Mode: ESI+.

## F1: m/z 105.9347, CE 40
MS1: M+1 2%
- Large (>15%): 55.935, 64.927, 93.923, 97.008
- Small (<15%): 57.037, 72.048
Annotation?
Reads as inorganic or metal-containing ion. It comes off at 14.6 min.

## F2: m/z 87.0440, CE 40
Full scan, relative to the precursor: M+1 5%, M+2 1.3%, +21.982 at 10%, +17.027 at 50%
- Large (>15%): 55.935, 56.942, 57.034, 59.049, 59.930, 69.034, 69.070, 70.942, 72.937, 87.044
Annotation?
C4H7O2+; most likely C4H6O2 as [M+H]+. No structure assigned. It comes off at 14.6 min.

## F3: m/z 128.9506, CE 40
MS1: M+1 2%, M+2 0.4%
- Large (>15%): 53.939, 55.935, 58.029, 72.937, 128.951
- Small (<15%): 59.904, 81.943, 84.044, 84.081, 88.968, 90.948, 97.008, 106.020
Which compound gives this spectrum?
Reads as inorganic or metal-containing ion. It comes off at 14.6 min.

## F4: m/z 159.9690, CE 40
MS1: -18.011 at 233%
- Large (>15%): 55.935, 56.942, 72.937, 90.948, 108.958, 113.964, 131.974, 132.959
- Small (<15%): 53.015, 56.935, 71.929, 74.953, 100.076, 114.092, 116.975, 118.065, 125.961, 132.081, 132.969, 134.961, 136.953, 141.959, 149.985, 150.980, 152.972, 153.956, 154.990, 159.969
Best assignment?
Reads as inorganic or metal-containing ion. It comes off at 14.6 min.

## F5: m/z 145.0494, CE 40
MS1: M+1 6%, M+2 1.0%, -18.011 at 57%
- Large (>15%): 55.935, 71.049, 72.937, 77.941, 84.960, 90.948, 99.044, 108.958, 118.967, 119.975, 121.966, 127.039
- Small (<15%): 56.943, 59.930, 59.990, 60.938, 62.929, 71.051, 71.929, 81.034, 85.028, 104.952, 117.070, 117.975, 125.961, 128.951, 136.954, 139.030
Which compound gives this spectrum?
Ion formula probably C6H9O4+. This ion alone may not settle the call. Some main peaks are unassigned, so the spectrum may be mixed. It comes off at 14.6 min.

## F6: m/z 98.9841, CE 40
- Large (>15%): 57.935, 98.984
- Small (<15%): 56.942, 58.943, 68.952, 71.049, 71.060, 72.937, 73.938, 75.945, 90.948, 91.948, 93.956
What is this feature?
Reads as inorganic or metal-containing ion. It comes off at 14.6 min.

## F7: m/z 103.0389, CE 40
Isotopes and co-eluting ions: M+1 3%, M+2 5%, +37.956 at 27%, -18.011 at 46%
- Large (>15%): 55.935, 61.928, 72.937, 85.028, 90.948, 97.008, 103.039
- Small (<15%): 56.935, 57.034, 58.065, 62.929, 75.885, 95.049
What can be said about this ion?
C4H7O3+; most likely C4H6O3 as [M+H]+. No structure assigned. Some main peaks are unassigned, so the spectrum may be mixed. It comes off at 14.6 min.

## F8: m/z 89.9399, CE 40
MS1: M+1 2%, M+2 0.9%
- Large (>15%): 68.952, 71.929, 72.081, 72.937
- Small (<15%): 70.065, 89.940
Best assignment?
Reads as inorganic or metal-containing ion. It comes off at 14.6 min.

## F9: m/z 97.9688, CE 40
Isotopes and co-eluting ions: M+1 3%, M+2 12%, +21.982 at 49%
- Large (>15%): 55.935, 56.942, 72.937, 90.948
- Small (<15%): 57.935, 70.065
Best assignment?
Reads as inorganic or metal-containing ion. It comes off at 14.6 min.

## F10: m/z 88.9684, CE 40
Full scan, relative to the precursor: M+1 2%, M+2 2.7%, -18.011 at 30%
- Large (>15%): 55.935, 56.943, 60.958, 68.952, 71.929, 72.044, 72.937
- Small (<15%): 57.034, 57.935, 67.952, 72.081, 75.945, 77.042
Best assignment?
Reads as inorganic or metal-containing ion. It comes off at 14.6 min.

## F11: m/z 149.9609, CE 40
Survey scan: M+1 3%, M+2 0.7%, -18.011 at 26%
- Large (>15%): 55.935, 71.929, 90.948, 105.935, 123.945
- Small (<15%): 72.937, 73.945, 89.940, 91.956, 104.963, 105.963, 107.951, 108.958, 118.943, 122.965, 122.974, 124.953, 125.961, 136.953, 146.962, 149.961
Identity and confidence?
Reads as inorganic or metal-containing ion. It comes off at 14.6 min.

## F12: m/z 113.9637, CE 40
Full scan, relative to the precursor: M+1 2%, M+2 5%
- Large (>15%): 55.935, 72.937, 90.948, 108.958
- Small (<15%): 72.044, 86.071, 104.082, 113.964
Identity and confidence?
Reads as inorganic or metal-containing ion. It comes off at 14.6 min.

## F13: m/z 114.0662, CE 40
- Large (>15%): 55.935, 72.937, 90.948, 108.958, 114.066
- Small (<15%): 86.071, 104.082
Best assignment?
Ion formula probably C4H8N3O+. The call may need more than this one scan. Some main peaks are unassigned, so the spectrum may be mixed. The spectrum may be mixed. It comes off at 14.6 min.

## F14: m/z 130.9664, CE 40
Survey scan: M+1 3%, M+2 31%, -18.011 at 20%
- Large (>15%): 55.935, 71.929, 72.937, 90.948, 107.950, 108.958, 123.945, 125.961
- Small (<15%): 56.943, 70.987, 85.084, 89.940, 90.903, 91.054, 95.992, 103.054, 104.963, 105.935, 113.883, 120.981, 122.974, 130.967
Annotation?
Reads as inorganic or metal-containing ion. It comes off at 14.7 min.

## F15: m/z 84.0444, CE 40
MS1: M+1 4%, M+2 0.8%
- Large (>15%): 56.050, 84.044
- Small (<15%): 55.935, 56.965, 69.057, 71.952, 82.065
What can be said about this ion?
C4H6NO+; most likely C4H5NO as [M+H]+. No structure assigned. It comes off at 14.7 min.
Peak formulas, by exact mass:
84.044 C4H6NO+ precursor
56.050 C3H6N+ (CO lost)

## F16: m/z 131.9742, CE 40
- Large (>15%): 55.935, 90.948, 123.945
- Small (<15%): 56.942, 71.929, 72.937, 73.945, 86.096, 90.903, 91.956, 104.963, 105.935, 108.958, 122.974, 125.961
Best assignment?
Reads as inorganic or metal-containing ion. The spectrum may be mixed. It comes off at 14.7 min.

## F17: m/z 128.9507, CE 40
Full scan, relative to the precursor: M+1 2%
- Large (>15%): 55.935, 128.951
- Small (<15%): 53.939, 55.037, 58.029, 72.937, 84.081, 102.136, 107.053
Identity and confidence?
Reads as inorganic or metal-containing ion. It comes off at 14.7 min.

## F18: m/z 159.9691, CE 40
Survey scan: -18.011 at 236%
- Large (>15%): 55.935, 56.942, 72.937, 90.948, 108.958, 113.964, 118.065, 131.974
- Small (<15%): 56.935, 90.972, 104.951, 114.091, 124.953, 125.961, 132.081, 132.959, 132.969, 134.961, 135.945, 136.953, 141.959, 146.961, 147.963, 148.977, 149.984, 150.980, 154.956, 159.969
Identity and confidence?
Reads as inorganic or metal-containing ion. It comes off at 14.7 min.

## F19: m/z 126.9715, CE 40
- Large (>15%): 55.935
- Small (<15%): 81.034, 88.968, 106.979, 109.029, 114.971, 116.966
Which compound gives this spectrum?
Reads as inorganic or metal-containing ion. The spectrum may be mixed. It comes off at 14.7 min.

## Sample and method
Source: Homo sapiens
Mass spectrometer: Thermo Q Exactive HF-X Orbitrap
This injection: treatment: beta-glucan; method: reversed phase C18, positive mode; material: monocytes (cultured cells); chromatography: Reversed phase; ACQUITY UPLC BEH C18 (100 x 2.1mm,1.7um); sample source: Cultured cells
Project: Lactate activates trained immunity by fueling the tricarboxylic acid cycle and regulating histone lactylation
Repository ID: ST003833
